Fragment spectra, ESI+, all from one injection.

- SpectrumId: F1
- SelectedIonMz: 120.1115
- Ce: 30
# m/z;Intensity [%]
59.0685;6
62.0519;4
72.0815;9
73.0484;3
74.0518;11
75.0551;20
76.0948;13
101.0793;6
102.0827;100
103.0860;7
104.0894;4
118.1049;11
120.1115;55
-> By mass alone: 75.0551 C2H7N2O+. Formula: undetermined. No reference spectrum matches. Retention 12.6 min.

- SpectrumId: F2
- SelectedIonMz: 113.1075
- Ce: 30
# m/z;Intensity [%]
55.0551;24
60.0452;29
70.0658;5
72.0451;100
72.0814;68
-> Ion formula C6H13N2+; adduct and structure open. Some main peaks are unassigned, so the spectrum may be mixed. Retention 12.5 min.

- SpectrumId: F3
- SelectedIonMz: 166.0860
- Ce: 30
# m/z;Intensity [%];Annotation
120.0808;100;C8H10N+ phenylalanine immonium
121.0842;10;
125.1072;7;
131.0489;3;
147.1118;3;
166.0859;7;C9H12NO2+ (precursor)
-> [M+H]+ of C9H11NO2, probably Phenylalanine, NC(Cc1ccccc1)C(=O)O. Class: Carboxylic acids and derivatives. Confidence 0.89. Retention 12.4 min.
Ranked candidates for C9H11NO2 [M+H]+: 0.89 Phenylalanine, NC(Cc1ccccc1)C(=O)O; 0.11 not listed

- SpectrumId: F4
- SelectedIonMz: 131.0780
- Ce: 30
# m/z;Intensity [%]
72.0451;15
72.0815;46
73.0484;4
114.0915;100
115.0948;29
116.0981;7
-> By mass alone: 72.0815 C4H10N+. Formula: undetermined. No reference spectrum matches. The spectrum may be mixed. Retention 12.5 min.

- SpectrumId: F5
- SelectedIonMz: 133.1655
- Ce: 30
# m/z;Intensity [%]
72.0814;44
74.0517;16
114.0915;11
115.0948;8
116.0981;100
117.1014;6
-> Formula: undetermined. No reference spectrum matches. The spectrum may be mixed. Retention 12.4 min.

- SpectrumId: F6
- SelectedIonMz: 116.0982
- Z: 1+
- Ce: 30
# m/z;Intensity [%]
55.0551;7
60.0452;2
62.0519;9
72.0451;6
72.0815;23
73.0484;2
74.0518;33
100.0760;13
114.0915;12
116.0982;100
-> Neutral losses: C3H6 to 74.0518. Formula: undetermined. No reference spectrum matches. Retention 12.6 min.

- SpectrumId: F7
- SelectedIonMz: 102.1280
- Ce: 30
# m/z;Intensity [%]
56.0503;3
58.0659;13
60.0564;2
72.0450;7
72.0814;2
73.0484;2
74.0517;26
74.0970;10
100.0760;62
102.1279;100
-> Ion formula probably C6H16N+. The spectrum may be mixed. Retention 12.6 min.

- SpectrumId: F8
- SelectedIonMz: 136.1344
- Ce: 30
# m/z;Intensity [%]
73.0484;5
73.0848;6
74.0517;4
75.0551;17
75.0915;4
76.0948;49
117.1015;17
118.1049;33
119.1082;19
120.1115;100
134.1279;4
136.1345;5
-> Neutral losses: NH3 to 119.1082. Formula: undetermined. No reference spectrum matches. Retention 12.4 min.

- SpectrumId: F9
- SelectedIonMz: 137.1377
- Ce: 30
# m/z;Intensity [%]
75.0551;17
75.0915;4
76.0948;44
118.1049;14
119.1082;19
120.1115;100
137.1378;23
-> Neutral losses: NH3 to 120.1115. Formula: undetermined. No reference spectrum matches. Retention 12.5 min.

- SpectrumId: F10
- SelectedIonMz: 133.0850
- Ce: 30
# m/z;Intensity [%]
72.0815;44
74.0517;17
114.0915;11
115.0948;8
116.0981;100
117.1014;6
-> By mass alone: 72.0815 C4H10N+. Formula: undetermined. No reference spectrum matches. The spectrum may be mixed. Retention 12.5 min.

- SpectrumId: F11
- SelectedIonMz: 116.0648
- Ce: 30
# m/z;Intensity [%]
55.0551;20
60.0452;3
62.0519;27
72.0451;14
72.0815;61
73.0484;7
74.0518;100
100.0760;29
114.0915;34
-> Formula: undetermined. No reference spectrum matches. The spectrum may be mixed. Retention 12.5 min.

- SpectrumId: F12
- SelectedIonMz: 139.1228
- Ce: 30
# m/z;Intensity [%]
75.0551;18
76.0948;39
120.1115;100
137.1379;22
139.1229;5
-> Ion formula probably C8H15N2+. This ion alone may not settle the call. Some main peaks are unassigned, so the spectrum may be mixed. Retention 12.5 min.

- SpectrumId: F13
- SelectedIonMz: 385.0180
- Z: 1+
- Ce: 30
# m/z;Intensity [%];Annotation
74.0065;4;
86.0063;8;C3H4NS+
129.0117;4;
132.0113;100;C4H6NO2S+
133.0147;5;
136.9724;12;
148.0060;19;C4H6NO3S+
180.0144;10;
208.0093;3;
208.9933;6;C6H9O4S2+ (C5H8N2O3S lost)
226.0198;25;C6H12NO4S2+ (C5H5NO3S lost)
233.0045;6;C7H9N2O3S2+ (C4H8O4S lost)
279.0098;25;C8H11N2O5S2+ (C3H6O2S lost)
-> Ion formula probably C11H17N2O7S3+. Confidence 0.53. Retention 12.4 min.

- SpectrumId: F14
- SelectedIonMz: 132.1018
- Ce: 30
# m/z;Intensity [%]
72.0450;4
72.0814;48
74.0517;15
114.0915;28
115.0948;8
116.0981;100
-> Neutral losses: C2H4O2 to 72.0814. By mass alone: 114.0915 C6H12NO+, 72.0814 C4H10N+. Formula: undetermined. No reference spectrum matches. The spectrum may be mixed. Retention 12.4 min.

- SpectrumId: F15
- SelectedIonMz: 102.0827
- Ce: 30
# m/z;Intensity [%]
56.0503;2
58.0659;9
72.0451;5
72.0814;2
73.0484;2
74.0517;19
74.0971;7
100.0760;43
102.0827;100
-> Ion formula probably C5H10NO+. The selected precursor is its M+2 isotope peak. Confidence 0.50. Retention 12.5 min.

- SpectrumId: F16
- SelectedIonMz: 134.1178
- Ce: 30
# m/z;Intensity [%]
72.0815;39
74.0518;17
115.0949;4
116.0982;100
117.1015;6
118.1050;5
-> C6H16NO2+; most likely C6H15NO2 as [M+H]+. No structure assigned. Some main peaks are unassigned, so the spectrum may be mixed. The spectrum may be mixed. Retention 12.5 min.

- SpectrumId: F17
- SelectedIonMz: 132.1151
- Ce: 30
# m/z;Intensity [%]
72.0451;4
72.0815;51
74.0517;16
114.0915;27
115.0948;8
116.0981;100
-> By mass alone: 72.0815 C4H10N+. Formula: undetermined. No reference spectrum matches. The spectrum may be mixed. Retention 12.5 min.

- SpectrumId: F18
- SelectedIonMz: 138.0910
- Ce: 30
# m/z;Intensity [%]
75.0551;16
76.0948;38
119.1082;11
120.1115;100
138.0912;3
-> Ion formula C8H12NO+; adduct and structure open. This scan alone may not settle the call. Some main peaks are unassigned, so the spectrum may be mixed. Retention 12.5 min.

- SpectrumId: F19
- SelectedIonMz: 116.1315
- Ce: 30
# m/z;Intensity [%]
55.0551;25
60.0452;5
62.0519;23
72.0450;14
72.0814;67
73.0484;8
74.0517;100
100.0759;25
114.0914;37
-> By mass alone: 72.0814 C4H10N+. Formula: undetermined. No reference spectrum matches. The spectrum may be mixed. Retention 12.4 min.

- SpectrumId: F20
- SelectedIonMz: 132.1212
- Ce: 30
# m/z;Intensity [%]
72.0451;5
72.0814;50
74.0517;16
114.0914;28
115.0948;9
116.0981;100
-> Ion formula C6H15N2O+; adduct and structure open. The selected precursor is its M+1 isotope peak. Retention 12.5 min.

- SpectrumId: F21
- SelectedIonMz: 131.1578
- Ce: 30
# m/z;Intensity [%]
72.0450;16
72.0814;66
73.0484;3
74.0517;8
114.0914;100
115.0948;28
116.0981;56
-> Formula: undetermined. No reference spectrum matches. The spectrum may be mixed. Retention 12.4 min.

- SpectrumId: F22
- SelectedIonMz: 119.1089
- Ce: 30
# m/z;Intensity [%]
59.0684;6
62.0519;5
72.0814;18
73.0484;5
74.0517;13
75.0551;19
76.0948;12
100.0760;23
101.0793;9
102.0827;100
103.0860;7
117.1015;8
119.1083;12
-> Ion formula probably C5H13N2O+. The selected precursor is its M+2 isotope peak. Retention 12.6 min.

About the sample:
Organism: Mus musculus gut microbiota
Mass spectrometer: Thermo Q Exactive Orbitrap
Sample: time: 24 h; material: culture medium of fecal microbiota; method: HILIC positive mode; treatment: 13C-inulin; dose: 4 g/L; chromatography: HILIC; SeQuant ZIC-HILIC (150 x 2.1mm, 5um)
Project: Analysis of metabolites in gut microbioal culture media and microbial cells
